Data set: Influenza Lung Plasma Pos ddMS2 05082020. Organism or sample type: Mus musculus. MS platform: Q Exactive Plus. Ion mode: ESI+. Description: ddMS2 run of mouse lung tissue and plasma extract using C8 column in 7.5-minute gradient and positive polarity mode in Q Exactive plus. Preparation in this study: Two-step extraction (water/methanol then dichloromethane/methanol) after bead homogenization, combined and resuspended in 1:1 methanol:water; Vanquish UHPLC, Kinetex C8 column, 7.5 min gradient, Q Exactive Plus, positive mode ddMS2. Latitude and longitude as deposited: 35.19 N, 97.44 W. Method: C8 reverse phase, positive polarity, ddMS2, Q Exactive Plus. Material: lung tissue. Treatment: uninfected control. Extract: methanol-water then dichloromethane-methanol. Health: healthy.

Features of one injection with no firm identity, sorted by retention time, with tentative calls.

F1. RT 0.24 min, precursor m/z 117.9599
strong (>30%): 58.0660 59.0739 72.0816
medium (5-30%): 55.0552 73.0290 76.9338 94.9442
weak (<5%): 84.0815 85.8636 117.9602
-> No annotation.

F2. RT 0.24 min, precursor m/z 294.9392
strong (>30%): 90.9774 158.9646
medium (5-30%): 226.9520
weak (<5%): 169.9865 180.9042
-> Likely inorganic or metal-containing ion. Estimated probability 0.80.

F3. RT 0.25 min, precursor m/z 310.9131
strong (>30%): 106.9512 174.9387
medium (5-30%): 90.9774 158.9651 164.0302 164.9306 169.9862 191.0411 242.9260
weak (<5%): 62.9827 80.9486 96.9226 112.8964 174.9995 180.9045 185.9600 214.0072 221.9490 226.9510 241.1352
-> Likely inorganic or metal-containing ion. Estimated probability 0.80.

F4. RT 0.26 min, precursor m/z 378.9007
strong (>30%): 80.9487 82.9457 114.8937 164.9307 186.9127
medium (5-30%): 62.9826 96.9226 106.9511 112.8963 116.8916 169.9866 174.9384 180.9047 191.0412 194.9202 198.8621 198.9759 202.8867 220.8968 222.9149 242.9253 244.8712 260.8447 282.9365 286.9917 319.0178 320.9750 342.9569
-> Likely inorganic or metal-containing ion. Estimated probability 0.80.

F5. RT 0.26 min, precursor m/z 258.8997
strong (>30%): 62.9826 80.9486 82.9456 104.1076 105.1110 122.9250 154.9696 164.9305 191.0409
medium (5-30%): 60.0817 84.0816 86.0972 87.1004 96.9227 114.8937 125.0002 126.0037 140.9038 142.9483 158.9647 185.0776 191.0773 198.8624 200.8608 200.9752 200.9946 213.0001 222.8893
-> Likely inorganic or metal-containing ion. A better scan would help confirm this. Estimated probability 0.78.

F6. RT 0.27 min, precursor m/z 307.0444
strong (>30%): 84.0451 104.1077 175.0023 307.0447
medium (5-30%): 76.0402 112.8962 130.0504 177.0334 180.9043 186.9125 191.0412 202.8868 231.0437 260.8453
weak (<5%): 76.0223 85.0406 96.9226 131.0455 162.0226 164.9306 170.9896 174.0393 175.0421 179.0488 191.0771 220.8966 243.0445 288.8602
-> Mass differences fit C5H8O4 to 175.0023. By mass alone: 130.0504 C5H8NO3+, 104.1077 C5H14NO+, 85.0406 C3H5N2O+, 84.0451 C4H6NO+, 76.0402 C2H6NO2+. Often a marker: 104.1077 (choline), 84.0451 (glutamate or glutamine fragment); isomers are possible.

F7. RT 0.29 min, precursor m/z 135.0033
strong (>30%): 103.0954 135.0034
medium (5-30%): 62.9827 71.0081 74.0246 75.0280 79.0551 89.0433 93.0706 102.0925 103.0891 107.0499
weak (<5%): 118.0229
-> No confident match or formula.

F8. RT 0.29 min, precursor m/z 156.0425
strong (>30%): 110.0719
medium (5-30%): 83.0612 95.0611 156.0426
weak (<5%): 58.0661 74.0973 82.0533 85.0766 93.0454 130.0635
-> No confident match or formula.

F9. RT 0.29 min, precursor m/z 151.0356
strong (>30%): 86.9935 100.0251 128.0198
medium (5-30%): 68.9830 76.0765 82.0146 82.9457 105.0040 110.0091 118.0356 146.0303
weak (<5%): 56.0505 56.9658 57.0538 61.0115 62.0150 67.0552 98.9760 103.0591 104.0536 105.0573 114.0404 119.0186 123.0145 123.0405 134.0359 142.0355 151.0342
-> Likely magnesium adduct ion: MgC5H7N2O2+. Estimated probability 0.79.

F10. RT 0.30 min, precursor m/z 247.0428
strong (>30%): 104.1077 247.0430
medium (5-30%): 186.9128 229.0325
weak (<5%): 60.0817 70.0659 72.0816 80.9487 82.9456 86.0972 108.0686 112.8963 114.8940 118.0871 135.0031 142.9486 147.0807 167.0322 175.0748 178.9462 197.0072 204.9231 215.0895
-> Best ion formula, uncertain: C7H12NaO8+. A better scan would help confirm this.

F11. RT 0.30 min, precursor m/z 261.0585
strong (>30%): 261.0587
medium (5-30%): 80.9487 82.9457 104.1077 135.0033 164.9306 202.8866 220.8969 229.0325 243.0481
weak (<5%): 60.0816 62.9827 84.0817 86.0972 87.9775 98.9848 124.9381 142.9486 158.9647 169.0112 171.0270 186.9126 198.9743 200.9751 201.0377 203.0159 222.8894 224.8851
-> Best ion formula, uncertain: C8H14NaO8+. A better scan would help confirm this.

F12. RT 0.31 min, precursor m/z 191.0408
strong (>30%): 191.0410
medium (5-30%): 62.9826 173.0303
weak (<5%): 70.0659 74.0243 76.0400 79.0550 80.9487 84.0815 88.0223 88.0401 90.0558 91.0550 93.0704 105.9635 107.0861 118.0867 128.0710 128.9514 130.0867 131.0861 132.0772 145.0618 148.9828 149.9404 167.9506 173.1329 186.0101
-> Mass differences fit H2O to 173.0303.

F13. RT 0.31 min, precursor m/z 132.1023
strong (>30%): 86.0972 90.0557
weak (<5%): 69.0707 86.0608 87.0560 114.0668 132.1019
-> Tentatively Leucine, CC(C)CC(N)C(=O)O or a related isomer (C6H13NO2, [M+H]+). Likely class: Carboxylic acids and derivatives. Estimated probability 0.55.
Annotated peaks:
132.1019 C6H14NO2+ (precursor)
90.0557 C3H8NO2+ (loss of C3H6)
86.0972 C5H12N+ (loss of CH2O2)
69.0707 C5H9+ (loss of CH5NO2)
Possible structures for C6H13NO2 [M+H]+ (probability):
0.55 Leucine, CC(C)CC(N)C(=O)O
0.06 Isoleucine, CCC(C)C(N)C(=O)O
0.39 other

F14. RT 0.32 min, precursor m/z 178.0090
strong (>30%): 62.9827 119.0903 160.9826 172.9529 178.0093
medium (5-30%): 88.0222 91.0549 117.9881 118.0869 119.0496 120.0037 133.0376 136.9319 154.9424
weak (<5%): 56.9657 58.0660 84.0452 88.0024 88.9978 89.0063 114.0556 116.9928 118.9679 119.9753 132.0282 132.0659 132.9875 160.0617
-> Likely inorganic or metal-containing ion. A better scan would help confirm this. Estimated probability 0.78.

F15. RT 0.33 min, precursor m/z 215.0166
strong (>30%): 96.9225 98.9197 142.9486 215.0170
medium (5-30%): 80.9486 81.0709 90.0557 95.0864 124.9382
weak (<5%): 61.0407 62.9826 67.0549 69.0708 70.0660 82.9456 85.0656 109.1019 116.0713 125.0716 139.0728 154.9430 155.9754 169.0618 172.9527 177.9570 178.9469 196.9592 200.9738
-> Best ion formula, uncertain: C6H8NaO7+. A better scan would help confirm this. Some main peaks are unassigned, so the spectrum may be mixed.

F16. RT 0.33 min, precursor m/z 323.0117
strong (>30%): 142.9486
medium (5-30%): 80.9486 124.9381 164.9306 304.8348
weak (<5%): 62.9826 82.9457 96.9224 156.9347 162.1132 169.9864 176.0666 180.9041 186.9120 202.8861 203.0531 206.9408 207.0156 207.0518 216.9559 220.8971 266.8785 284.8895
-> Likely inorganic or metal-containing ion. Estimated probability 0.80.

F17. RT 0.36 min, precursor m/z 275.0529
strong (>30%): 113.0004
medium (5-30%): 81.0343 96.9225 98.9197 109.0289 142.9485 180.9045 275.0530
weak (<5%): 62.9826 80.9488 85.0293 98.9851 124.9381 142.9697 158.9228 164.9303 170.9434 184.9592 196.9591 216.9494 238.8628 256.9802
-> [M+H]+ of C7H15O9P; best candidate, uncertain: COP(=O)(O)OC1C(O)C(O)C(O)C(O)C1O. Estimated probability 0.69.
Annotated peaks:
275.0530 C7H16O9P+ (precursor)
113.0004 CH6O4P+
109.0289 C6H5O2+
81.0343 C5H5O+
Possible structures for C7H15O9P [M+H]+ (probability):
0.69 COP(=O)(O)OC1C(O)C(O)C(O)C(O)C1O
0.31 other

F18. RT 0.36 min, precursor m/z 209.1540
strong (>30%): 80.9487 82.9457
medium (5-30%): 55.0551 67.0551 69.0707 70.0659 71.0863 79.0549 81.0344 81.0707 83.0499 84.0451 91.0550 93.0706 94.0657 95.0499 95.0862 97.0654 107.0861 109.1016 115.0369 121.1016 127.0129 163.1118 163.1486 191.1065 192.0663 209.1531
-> The ion is C13H21O2+. A better scan would help confirm this.

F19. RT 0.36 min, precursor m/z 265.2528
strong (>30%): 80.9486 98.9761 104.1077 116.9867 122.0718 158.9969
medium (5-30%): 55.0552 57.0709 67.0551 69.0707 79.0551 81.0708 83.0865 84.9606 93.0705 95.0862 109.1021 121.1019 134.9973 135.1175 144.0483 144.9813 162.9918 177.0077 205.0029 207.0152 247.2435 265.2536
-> Best ion formula, uncertain: C18H33O+. Some main peaks are unassigned, so the spectrum may be mixed.
